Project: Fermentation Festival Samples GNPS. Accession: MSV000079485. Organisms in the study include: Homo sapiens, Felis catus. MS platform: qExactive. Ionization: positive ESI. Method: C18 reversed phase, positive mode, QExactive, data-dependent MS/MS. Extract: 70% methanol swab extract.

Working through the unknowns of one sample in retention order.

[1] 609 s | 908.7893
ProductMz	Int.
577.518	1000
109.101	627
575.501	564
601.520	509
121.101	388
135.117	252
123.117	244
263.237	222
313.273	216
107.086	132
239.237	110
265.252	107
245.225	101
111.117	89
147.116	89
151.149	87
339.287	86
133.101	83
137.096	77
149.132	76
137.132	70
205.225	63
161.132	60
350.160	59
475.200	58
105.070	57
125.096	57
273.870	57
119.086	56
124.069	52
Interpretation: Low-mass fragments fit 161.132 C12H17+, 151.149 C11H19+, 149.132 C11H17+, 137.132 C10H17+, 135.117 C10H15+, 133.101 C10H13+, 125.096 C8H13O+, 123.117 C9H15+, 119.086 C9H11+, 111.117 C8H15+, 109.101 C8H13+, 107.086 C8H11+, 105.070 C8H9+. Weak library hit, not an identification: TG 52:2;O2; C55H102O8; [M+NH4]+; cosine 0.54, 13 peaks.

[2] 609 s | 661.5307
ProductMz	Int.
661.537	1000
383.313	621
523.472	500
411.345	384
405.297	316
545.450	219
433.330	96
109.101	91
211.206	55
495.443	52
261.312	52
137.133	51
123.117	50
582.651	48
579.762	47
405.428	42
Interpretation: Low-mass fragments fit 137.133 C10H17+, 123.117 C9H15+, 109.101 C8H13+.

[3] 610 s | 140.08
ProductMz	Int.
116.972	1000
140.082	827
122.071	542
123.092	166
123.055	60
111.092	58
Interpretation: Not annotated.

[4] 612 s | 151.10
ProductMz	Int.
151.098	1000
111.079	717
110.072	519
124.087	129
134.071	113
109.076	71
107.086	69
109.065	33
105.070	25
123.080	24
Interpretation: Low-mass fragments fit 107.086 C8H11+.

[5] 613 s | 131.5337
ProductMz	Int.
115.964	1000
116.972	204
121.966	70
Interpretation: Likely inorganic or metal-containing ion. (p = 0.80)

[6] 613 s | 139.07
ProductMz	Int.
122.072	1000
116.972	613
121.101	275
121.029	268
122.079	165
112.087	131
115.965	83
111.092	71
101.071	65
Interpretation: Low-mass fragments fit 101.071 C4H9N2O+.

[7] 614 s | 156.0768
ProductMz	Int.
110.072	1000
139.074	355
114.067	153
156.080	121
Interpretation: Not annotated.

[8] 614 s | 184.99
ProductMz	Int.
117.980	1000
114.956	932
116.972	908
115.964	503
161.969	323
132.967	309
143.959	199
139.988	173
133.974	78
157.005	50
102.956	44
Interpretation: Likely inorganic or metal-containing ion. (p = 0.80)

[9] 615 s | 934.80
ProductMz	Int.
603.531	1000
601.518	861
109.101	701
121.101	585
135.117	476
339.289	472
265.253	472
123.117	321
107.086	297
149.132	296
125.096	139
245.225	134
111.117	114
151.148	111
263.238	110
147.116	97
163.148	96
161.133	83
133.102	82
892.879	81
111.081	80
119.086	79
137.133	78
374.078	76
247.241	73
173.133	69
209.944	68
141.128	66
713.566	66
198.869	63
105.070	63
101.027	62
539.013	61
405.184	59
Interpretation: Low-mass fragments fit 173.133 C13H17+, 163.148 C12H19+, 161.133 C12H17+, 151.148 C11H19+, 149.132 C11H17+, 147.116 C11H15+, 141.128 C9H17O+, 137.133 C10H17+, 135.117 C10H15+, 133.102 C10H13+, 125.096 C8H13O+, 123.117 C9H15+, 119.086 C9H11+, 111.117 C8H15+, 111.081 C7H11O+, 109.101 C8H13+, 107.086 C8H11+, 105.070 C8H9+.

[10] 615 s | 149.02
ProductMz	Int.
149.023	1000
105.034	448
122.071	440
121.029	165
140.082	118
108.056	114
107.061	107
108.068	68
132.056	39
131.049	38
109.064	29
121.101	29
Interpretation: No confident match or formula.

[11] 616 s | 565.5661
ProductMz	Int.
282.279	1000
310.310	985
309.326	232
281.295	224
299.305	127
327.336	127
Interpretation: Not annotated.

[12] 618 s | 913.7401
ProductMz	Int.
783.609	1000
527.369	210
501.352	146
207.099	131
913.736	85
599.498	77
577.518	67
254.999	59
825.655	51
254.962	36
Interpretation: Tentative composition C55H100NaO8+. What was isolated is the M+2 isotope of that ion. (p = 0.51)

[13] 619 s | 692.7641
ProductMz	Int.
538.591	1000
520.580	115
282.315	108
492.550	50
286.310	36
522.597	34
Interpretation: Likely inorganic or metal-containing ion. (p = 0.80)

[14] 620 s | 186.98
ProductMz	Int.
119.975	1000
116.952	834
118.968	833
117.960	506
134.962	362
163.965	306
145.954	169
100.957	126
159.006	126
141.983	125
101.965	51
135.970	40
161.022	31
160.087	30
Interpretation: Likely inorganic or metal-containing ion. (p = 0.80)

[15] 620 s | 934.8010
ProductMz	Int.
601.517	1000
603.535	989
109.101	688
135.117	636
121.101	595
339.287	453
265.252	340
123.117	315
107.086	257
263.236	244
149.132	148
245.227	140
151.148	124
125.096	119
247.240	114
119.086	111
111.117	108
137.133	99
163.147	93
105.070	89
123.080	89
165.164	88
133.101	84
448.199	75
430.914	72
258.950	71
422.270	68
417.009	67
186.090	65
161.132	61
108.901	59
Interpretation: Low-mass fragments fit 165.164 C12H21+, 163.147 C12H19+, 161.132 C12H17+, 151.148 C11H19+, 149.132 C11H17+, 137.133 C10H17+, 135.117 C10H15+, 133.101 C10H13+, 125.096 C8H13O+, 123.117 C9H15+, 119.086 C9H11+, 111.117 C8H15+, 109.101 C8H13+, 107.086 C8H11+, 105.070 C8H9+. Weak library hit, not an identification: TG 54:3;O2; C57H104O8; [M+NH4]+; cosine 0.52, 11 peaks.
